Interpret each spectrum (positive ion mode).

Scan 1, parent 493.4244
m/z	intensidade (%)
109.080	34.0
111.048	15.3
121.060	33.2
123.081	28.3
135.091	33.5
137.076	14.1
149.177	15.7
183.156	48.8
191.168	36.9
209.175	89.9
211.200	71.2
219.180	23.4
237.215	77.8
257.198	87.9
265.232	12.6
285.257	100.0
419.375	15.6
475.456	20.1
Composition C31H57O4+; not identified further. This scan alone may not settle the call. Some main peaks are unassigned, so the spectrum may be mixed. RT 26.2 min.

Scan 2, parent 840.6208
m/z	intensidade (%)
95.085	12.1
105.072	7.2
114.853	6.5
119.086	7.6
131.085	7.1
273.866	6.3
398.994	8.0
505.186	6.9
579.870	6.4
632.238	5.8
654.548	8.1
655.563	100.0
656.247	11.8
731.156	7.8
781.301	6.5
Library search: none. Formula: undetermined. Fragments with one fitting formula: 119.086 C9H11+, 95.085 C7H11+. RT 18.6 min.

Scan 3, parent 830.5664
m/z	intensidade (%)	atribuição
146.982	33.2	C2H5NaO4P+
515.253	3.6
625.519	19.8
647.501	100.0
771.494	16.5	C43H73NaO8P+ (C3H9N lost)
830.569	3.4	C46H82NNaO8P+ precursor
C46H82NNaO8P+; most likely C46H82NO8P as [M+Na]+. No structure assigned. Likely class: Glycerophospholipids. RT 19.8 min.

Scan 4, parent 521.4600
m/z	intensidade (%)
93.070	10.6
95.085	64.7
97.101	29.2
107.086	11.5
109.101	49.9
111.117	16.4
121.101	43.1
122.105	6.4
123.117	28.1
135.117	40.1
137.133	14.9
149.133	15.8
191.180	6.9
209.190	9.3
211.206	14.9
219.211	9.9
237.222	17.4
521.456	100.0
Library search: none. Formula: undetermined. Fragments with one fitting formula: 149.133 C11H17+, 137.133 C10H17+, 135.117 C10H15+, 123.117 C9H15+, 121.101 C9H13+, 111.117 C8H15+, 109.101 C8H13+, 107.086 C8H11+, 97.101 C7H13+, 95.085 C7H11+, 93.070 C7H9+. RT 26.1 min.

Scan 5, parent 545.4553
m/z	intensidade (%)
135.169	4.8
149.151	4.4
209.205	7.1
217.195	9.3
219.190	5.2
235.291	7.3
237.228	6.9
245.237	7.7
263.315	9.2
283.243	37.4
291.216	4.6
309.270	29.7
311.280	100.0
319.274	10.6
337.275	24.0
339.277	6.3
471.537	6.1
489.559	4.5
Composition C35H61O4+; not identified further. This scan alone may not settle the call. Some main peaks are unassigned, so the spectrum may be mixed. RT 26.4 min.

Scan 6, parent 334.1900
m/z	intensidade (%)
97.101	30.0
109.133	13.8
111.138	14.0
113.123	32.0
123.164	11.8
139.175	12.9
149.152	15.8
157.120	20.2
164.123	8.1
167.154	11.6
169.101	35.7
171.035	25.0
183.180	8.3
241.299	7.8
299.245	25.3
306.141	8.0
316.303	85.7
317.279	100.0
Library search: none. Formula: undetermined. Fragments with one fitting formula: 169.101 C13H13+, 167.154 C10H19N2+, 97.101 C7H13+. RT 5.7 min.

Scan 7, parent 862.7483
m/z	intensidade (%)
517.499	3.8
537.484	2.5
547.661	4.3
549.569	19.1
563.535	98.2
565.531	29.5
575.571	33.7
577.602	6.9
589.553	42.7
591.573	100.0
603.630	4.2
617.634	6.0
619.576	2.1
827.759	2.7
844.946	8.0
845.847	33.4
Best ion formula, uncertain: C53H100NO7+. This scan alone may not settle the call. RT 25.4 min.

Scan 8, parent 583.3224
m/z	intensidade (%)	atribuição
253.239	5.5
293.117	4.6	C19H17O3+
339.235	8.7
341.308	24.9
351.037	5.2
393.235	4.6
395.268	6.1
453.286	14.6	C25H41O7+ (C7H7NaO lost)
479.270	7.1
495.404	6.3
523.267	16.2	C29H40NaO7+ (C3H8O lost)
525.452	11.1
527.201	7.0
537.521	5.1
547.405	4.7
553.377	6.1
565.313	100.0	C32H46NaO7+ (H2O lost)
566.303	9.8
Best ion formula, uncertain: C32H48NaO8+. RT 7.6 min.

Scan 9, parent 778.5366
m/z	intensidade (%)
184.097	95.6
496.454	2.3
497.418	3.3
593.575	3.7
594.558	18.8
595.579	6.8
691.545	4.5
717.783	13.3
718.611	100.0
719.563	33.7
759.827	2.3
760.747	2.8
Best ion formula, uncertain: C44H77NO8P+. RT 16.4 min.

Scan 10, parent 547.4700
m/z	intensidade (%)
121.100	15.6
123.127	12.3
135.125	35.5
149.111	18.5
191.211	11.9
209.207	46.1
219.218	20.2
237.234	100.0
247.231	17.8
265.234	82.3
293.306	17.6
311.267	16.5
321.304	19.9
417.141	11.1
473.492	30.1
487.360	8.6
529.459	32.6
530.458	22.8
Composition C35H63O4+; not identified further. This scan alone may not settle the call. Some main peaks are unassigned, so the spectrum may be mixed. RT 13.1 min.

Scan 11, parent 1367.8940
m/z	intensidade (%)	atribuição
95.085	4.4	C7H11+
121.101	4.6	C9H13+
135.117	4.3	C10H15+
176.993	4.2	C3H7NaO5P+
195.003	3.9
219.211	3.2
237.222	9.3	C16H29O+
256.959	11.7	C3H8NaO8P2+
274.969	100.0	C3H10NaO9P2+
519.440	5.1
521.457	2.4
547.472	79.8
548.475	10.0
567.209	2.3
573.488	2.5
575.504	5.8
585.222	3.1
821.434	5.1
Best ion formula, uncertain: C73H134NaO17P2+. RT 24.0 min.

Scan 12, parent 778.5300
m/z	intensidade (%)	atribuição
146.982	51.2	C2H5NaO4P+
184.074	5.1
439.222	2.3
465.238	2.4
573.488	26.5	C37H65O4+
595.470	100.0
719.462	39.5	C39H69NaO8P+ (C3H9N lost)
778.536	19.8	C42H78NNaO8P+ precursor
Best ion formula, uncertain: C42H78NNaO8P+. Likely class: Glycerophospholipids. RT 17.8 min.

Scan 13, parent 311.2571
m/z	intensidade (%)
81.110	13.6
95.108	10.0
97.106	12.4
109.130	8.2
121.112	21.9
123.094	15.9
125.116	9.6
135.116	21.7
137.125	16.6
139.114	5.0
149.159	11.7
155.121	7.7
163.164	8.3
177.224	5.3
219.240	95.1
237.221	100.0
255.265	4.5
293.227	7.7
C19H35O3+; most likely C19H34O3 as [M+H]+. No structure assigned. Some main peaks are unassigned, so the spectrum may be mixed. RT 21.4 min.

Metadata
Species: Homo sapiens
Mass spectrometer: LTQ Orbitrap Velos
Preparation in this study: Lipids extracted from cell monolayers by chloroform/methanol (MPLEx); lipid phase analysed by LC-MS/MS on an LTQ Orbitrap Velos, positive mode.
Extract: chloroform/methanol lipid phase (MPLEx)
Time: 72 h
Material: hepatocarcinoma cell line cells
Method: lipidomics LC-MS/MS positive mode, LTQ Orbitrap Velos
Treatment: mock infection (no virus)
Data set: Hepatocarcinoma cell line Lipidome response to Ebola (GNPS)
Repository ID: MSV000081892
